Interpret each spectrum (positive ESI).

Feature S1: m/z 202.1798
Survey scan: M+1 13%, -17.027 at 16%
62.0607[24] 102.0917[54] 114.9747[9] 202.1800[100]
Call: [M+H]+ of C11H23NO2; a weak lead is 4-Hydroxy-1-(2-hydroxyethyl)-2,2,6,6-tetramethylpiperidine, CC1(C)CC(O)CC(C)(C)N1CCO or something close to it. Likely class: Piperidines. (p = 0.52). Retention 19.9 min. CE 35.
Fragment ions: 62.0607 C2H8NO+; 102.0917 C5H12NO+; 202.1800 precursor
Structure candidates for C11H23NO2 [M+H]+, most likely first: 4-Hydroxy-1-(2-hydroxyethyl)-2,2,6,6-tetramethylpiperidine, CC1(C)CC(O)CC(C)(C)N1CCO: 0.39; 1-(2-hydroxyethyl)-2,2,5,6-tetramethylpiperidin-4-ol, CC1C(O)CC(C)(C)N(CCO)C1C: 0.04; 1-(2-hydroxyethyl)-2,2,5,5-tetramethylpiperidin-4-ol, CC1(C)CN(CCO)C(C)(C)CC1O: 0.04; none of these: 0.53

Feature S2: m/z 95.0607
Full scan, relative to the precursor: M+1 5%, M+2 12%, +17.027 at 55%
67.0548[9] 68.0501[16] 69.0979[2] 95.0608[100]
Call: Ion C5H7N2+, likely [M+H]+ of C5H6N2; structure open. This scan alone may not settle the call. (p = 0.70). Retention 20.2 min. CE 35.
Fragment ions: 68.0501 C4H6N+ (loss of HCN); 95.0608 precursor
Structure candidates for C5H6N2 [M+H]+, most likely first: 2-methylpyrazine, Cc1cnccn1: 0.15; 1-Vinylimidazole, C=Cn1ccnc1: 0.06; none of these: 0.79

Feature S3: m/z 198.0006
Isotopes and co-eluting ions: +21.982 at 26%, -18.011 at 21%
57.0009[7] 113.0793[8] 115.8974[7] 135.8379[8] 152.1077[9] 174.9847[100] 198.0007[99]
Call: Reads as inorganic or metal-containing ion. (p = 0.65). Retention 19.6 min. CE 35.

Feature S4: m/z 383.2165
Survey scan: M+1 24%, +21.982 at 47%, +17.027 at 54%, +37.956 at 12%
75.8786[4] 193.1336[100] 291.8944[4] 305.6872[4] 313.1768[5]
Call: Tentative formulas, best first: C19H31N2O6+, score 0.38. Retention 20.2 min. CE 35.

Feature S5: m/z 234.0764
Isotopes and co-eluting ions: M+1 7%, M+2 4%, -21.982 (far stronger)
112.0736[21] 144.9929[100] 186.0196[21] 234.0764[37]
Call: Tentatively C[N+](C)(CCO)CCCS(=O)(=O)[O-] (C7H17NO4S, [M+Na]+). Likely class: Organic sulfonic acids and derivatives. (p = 0.53). Retention 19.8 min. CE 35.
Fragment ions: 112.0736 C4H11NNaO+; 144.9929 C3H6NaO3S+ (loss of C4H11NO); 234.0764 precursor
Structure candidates for C7H17NO4S [M+Na]+, most likely first: C[N+](C)(CCO)CCCS(=O)(=O)[O-]: 0.53; none of these: 0.47

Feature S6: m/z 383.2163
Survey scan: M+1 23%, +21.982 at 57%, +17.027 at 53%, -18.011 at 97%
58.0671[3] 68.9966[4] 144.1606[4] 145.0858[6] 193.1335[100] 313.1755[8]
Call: Tentative formulas, best first: C19H31N2O6+, score 0.74. The first would be C19H30N2O6 as [M+H]+. Assuming C19H31N2O6+: fragment formulas: 313.1755 C15H25N2O5+, 193.1335 C11H17N2O+, 145.0858 C7H13O3+. Retention 19.7 min. CE 35.

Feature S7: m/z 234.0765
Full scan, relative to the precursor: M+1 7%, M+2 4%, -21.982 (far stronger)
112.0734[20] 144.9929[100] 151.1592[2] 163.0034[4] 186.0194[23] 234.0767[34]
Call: Tentatively C[N+](C)(CCO)CCCS(=O)(=O)[O-] (C7H17NO4S, [M+Na]+). Likely class: Organic sulfonic acids and derivatives. (p = 0.53). Retention 20.2 min. CE 35.
Fragment ions: 112.0734 C4H11NNaO+; 144.9929 C3H6NaO3S+ (loss of C4H11NO); 163.0034 C3H8NaO4S+ (loss of C4H9N); 234.0767 precursor
Structure candidates for C7H17NO4S [M+Na]+, most likely first: C[N+](C)(CCO)CCCS(=O)(=O)[O-]: 0.53; none of these: 0.47

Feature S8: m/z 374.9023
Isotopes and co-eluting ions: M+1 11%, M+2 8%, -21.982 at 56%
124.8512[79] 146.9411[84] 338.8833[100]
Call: Reads as inorganic or metal-containing ion. This scan alone may not settle the call. (p = 0.78). Retention 20.1 min. CE 35.

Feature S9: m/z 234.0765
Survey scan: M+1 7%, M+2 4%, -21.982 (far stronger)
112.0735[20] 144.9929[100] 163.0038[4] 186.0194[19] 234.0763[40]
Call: Tentatively C[N+](C)(CCO)CCCS(=O)(=O)[O-] (C7H17NO4S, [M+Na]+). Likely class: Organic sulfonic acids and derivatives. (p = 0.53). Retention 19.4 min. CE 35.
Fragment ions: 112.0735 C4H11NNaO+; 144.9929 C3H6NaO3S+ (loss of C4H11NO); 234.0763 precursor
Structure candidates for C7H17NO4S [M+Na]+, most likely first: C[N+](C)(CCO)CCCS(=O)(=O)[O-]: 0.53; none of these: 0.47

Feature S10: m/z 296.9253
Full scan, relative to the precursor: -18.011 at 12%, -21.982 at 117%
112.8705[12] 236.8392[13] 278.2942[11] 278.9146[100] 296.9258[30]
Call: Reads as inorganic or metal-containing ion. (p = 0.65). Retention 19.9 min. CE 35.

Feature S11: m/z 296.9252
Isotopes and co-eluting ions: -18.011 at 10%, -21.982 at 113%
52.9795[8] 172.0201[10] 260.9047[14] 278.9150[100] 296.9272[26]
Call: Reads as inorganic or metal-containing ion. (p = 0.65). Retention 19.5 min. CE 35.

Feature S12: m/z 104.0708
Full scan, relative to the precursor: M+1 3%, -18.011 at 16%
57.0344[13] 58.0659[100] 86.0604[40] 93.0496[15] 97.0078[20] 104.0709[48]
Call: Ion C4H10NO2+, likely [M+H]+ of C4H9NO2; structure open. (p = 0.77). Retention 19.8 min. CE 35.
Fragment ions: 57.0344 C3H5O+ (loss of CH5NO); 58.0659 C3H8N+ (loss of CH2O2); 86.0604 C4H8NO+ (loss of H2O); 104.0709 precursor
Structure candidates for C4H9NO2 [M+H]+, most likely first: 3-aminoisobutanoic acid, CC(CN)C(=O)O: 0.27; 2-(aminomethyl)-3-hydroxypropanal, NCC(C=O)CO: 0.06; Dimethylglycine, CN(C)CC(=O)O: 0.03; none of these: 0.64

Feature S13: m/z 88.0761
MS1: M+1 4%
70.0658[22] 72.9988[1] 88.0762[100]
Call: The ion is C4H10NO+. (p = 0.92). Retention 20.0 min. CE 35.
Fragment ions: 70.0658 C4H8N+ (loss of H2O); 88.0762 precursor
Structure candidates, most likely first: Diethanolamine, OCCNCCO as [M+H-H2O]+: 0.28; 1,2-dimethylaziridin-2-ol, CN1CC1(C)O as [M+H]+: 0.05; 2-(1-Aziridinyl)ethanol, OCCN1CC1 as [M+H]+: 0.04; none of these: 0.63

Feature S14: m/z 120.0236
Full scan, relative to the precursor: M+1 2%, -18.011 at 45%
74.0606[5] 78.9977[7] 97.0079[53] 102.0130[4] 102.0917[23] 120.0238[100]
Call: No annotation. Retention 20.0 min. CE 35.

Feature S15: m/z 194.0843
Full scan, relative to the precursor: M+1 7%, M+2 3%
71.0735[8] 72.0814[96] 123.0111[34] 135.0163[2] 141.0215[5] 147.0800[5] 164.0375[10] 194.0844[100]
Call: Best ion formula, uncertain: C7H16NO3S+. (p = 0.77). Retention 19.7 min. CE 35.
Fragment ions: 72.0814 C4H10N+; 123.0111 C3H7O3S+ (loss of C4H9N); 164.0375 C5H10NO3S+ (loss of C2H6); 194.0844 precursor

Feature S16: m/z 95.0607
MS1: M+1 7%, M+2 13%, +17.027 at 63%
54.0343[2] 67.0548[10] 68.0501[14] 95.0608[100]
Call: Ion C5H7N2+, likely [M+H]+ of C5H6N2; structure open. (p = 0.75). Retention 19.4 min. CE 35.
Fragment ions: 54.0343 C3H4N+ (loss of C2H3N); 68.0501 C4H6N+ (loss of HCN); 95.0608 precursor
Structure candidates for C5H6N2 [M+H]+, most likely first: 2-methylpyrazine, Cc1cnccn1: 0.18; 1-Vinylimidazole, C=Cn1ccnc1: 0.07; none of these: 0.75

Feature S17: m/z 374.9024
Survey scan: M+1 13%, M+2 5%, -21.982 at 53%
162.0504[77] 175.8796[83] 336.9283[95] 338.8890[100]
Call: Reads as inorganic or metal-containing ion. (p = 0.65). Retention 19.7 min. CE 35.

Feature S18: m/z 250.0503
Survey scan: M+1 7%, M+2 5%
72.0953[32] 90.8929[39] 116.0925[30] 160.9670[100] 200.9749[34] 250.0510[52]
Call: Reads as inorganic or metal-containing ion. (p = 0.65). Retention 20.1 min. CE 35.

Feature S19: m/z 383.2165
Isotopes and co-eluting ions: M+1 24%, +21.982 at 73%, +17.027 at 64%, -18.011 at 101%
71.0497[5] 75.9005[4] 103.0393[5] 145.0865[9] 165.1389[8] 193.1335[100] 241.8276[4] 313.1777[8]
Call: Tentative formulas, best first: C19H31N2O6+, score 0.80. The first would be C19H30N2O6 as [M+H]+. Assuming C19H31N2O6+: assigned ions: 313.1777 C15H25N2O5+, 193.1335 C11H17N2O+, 165.1389 C10H17N2+, 145.0865 C7H13O3+, 103.0393 C4H7O3+, 71.0497 C4H7O+. Retention 19.3 min. CE 35.

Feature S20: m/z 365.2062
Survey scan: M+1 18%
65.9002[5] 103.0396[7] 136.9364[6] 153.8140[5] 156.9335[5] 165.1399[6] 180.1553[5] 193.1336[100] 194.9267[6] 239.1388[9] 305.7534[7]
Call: Tentative formulas, best first: C19H29N2O5+, score 0.53. The first would be C19H28N2O5 as [M+H]+. Assuming C19H29N2O5+: fragment formulas: 239.1388 C12H19N2O3+, 193.1336 C11H17N2O+, 103.0396 C4H7O3+. Retention 19.9 min. CE 35.

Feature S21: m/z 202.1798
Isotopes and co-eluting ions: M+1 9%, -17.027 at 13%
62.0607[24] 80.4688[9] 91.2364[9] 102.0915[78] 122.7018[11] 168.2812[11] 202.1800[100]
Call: Likely 4-Hydroxy-1-(2-hydroxyethyl)-2,2,6,6-tetramethylpiperidine, CC1(C)CC(O)CC(C)(C)N1CCO or a close isomer (C11H23NO2, [M+H]+). (p = 0.74). Retention 19.4 min. CE 35.
Fragment ions: 62.0607 C2H8NO+; 102.0915 C5H12NO+; 202.1800 precursor
Structure candidates for C11H23NO2 [M+H]+, most likely first: 4-Hydroxy-1-(2-hydroxyethyl)-2,2,6,6-tetramethylpiperidine, CC1(C)CC(O)CC(C)(C)N1CCO: 0.35; none of these: 0.65

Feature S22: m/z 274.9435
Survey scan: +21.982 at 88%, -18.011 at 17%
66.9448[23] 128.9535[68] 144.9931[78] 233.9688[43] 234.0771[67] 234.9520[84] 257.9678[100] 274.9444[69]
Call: Reads as inorganic or metal-containing ion. (p = 0.80). Retention 20.3 min. CE 35.

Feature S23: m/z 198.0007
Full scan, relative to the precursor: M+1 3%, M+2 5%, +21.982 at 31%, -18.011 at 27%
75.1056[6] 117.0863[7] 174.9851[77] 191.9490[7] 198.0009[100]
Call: Reads as inorganic or metal-containing ion. (p = 0.65). Retention 20.0 min. CE 35.

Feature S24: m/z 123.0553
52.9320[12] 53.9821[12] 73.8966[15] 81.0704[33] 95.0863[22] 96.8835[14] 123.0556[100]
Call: The ion is C6H7N2O+. This scan alone may not settle the call. The spectrum may be mixed. Retention 20.2 min. CE 35.

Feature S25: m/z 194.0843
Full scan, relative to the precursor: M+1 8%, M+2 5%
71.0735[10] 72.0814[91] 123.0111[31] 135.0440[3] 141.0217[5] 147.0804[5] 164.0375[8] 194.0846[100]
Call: Best ion formula, uncertain: C7H16NO3S+. (p = 0.77). Retention 20.0 min. CE 35.
Fragment ions: 72.0814 C4H10N+; 123.0111 C3H7O3S+ (loss of C4H9N); 164.0375 C5H10NO3S+ (loss of C2H6); 194.0846 precursor

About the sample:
Source: Mus musculus
Instrument: Thermo Q Exactive Orbitrap
Preparation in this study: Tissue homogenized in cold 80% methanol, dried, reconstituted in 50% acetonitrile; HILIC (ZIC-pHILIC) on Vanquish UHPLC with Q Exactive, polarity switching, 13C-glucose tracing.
Sample: material: placenta; genotype: wild type; method: HILIC, polarity switching, 13C-glucose tracing; chromatography: HILIC; SeQuant ZIC-HILIC (150 x 2.1mm,5um)
Data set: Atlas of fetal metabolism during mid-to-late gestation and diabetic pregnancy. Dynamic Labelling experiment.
